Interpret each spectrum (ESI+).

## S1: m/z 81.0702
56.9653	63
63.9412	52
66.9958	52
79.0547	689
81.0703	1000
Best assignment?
Ion formula C6H9+; adduct and structure open. tR 125 s.

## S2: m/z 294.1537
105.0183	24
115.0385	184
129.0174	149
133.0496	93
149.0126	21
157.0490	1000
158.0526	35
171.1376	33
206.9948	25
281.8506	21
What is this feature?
Likely Triethyl citrate, CCOC(=O)CC(O)(CC(=O)OCC)C(=O)OCC (C12H20O7, [M+NH4]+). Class: Carboxylic acids and derivatives. (p = 0.88). tR 126 s.
Structure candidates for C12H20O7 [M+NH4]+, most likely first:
Triethyl citrate, CCOC(=O)CC(O)(CC(=O)OCC)C(=O)OCC (0.88)
none of these (0.12)
Peaks:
m/z 157.0490 C7H9O4+
m/z 133.0496 C5H9O4+
m/z 129.0174 C5H5O4+
m/z 115.0385 C5H7O3+

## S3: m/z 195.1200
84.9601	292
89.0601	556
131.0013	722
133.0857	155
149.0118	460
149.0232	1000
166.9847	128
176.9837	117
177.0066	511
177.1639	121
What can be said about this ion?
Formula: undetermined. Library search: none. tR 128 s.

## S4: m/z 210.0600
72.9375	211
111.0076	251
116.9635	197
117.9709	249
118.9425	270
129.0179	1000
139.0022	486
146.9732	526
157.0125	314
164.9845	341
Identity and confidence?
Likely formula C6H8O7 ([M+NH4]+, ion C6H12NO7+). Much of the strong signal is not assigned to this ion. tR 129 s.

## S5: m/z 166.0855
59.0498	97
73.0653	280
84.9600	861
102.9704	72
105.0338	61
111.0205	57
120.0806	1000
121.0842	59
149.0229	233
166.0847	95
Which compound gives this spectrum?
Likely Phenylalanine, NC(Cc1ccccc1)C(=O)O (C9H11NO2, [M+H]+). (p = 0.86). tR 130 s.
Structure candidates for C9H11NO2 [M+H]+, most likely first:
Phenylalanine, NC(Cc1ccccc1)C(=O)O (0.86)
none of these (0.14)
Peaks:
m/z 166.0847 C9H12NO2+ (precursor)
m/z 120.0806 C8H10N+ phenylalanine immonium
m/z 105.0338 C7H5O+ (loss of C2H7NO)
m/z 73.0653 C4H9O+ (loss of C5H3NO)
m/z 59.0498 C3H7O+

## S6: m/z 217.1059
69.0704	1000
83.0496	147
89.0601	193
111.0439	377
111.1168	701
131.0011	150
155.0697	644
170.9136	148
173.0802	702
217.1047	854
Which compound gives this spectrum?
Ranked ion formulas (unconfirmed): C10H17O5+ 0.87. The first would be C10H16O5 as [M+H]+. Assuming C10H17O5+: main product ions: 173.0802 C8H13O4+, 155.0697 C8H11O3+, 111.1168 C8H15+, 111.0439 C6H7O2+, 89.0601 C4H9O2+, 83.0496 C5H7O+, 69.0704 C5H9+. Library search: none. tR 130 s.

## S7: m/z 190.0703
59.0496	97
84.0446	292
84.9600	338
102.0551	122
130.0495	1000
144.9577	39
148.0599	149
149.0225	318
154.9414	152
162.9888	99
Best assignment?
Tentatively N-acetyl-dl-glutamic acid, CC(=O)NC(CCC(=O)O)C(=O)O (C7H11NO5, [M+H]+). Class: Carboxylic acids and derivatives. (p = 0.55). tR 131 s.
Structure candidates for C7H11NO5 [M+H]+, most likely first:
N-acetyl-dl-glutamic acid, CC(=O)NC(CCC(=O)O)C(=O)O (0.55)
none of these (0.45)
Peaks:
m/z 148.0599 C5H10NO4+ (loss of C2H2O)
m/z 130.0495 C5H8NO3+ (loss of C2H4O2)
m/z 102.0551 C4H8NO2+ (loss of C3H4O3)
m/z 84.0446 C4H6NO+
m/z 59.0496 C3H7O+

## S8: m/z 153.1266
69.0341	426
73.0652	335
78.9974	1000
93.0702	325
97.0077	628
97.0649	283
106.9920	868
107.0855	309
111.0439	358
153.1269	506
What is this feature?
Likely formula C10H16O ([M+H]+, ion C10H17O+). Much of the strong signal is not assigned to this ion. tR 132 s.

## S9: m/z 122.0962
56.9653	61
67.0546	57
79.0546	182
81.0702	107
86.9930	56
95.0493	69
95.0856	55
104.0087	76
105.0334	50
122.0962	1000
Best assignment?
Ion formula C8H12N+; adduct and structure open. tR 132 s.

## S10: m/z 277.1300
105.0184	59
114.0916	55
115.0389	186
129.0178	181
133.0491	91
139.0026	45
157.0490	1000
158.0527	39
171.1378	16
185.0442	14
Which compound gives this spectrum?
By mass alone: 115.0389 C5H7O3+, 114.0916 C6H12NO+, 105.0184 C3H5O4+. Formula: undetermined. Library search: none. tR 132 s.

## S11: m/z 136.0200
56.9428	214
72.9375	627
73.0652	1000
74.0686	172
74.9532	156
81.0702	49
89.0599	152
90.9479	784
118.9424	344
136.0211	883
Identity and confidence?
Formula: undetermined. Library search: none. tR 133 s.

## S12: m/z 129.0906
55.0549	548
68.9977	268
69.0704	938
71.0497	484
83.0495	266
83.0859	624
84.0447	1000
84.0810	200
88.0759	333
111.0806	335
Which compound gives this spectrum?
Neutral losses: H2O to 111.0806, CH2O2 to 83.0859, C2H6O to 83.0495, C2H4O2 to 69.0704. By mass alone: 111.0806 C7H11O+, 88.0759 C4H10NO+, 84.0810 C5H10N+, 84.0447 C4H6NO+, 83.0859 C6H11+, 83.0495 C5H7O+, 71.0497 C4H7O+, 69.0704 C5H9+, 55.0549 C4H7+. Formula: undetermined. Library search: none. tR 133 s.

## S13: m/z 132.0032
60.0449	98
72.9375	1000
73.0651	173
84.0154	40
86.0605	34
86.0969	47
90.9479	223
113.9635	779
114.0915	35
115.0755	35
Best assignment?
Formula: undetermined. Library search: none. tR 134 s.

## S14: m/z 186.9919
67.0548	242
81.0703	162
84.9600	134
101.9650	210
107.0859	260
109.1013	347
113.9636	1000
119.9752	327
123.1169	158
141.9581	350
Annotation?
Likely inorganic or metal-containing ion. (p = 0.80). tR 134 s.

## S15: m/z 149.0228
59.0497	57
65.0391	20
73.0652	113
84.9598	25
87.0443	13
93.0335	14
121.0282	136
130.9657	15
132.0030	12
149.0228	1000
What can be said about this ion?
Ion formula C8H5O3+; adduct and structure open. A better scan would help confirm this. tR 135 s.

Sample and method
The study covers: Bacteria, Fungi
MS platform: Q Exactive Plus
This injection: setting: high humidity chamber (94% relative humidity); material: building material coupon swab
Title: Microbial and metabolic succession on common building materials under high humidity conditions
Keywords: metabolomics, built environment
MassIVE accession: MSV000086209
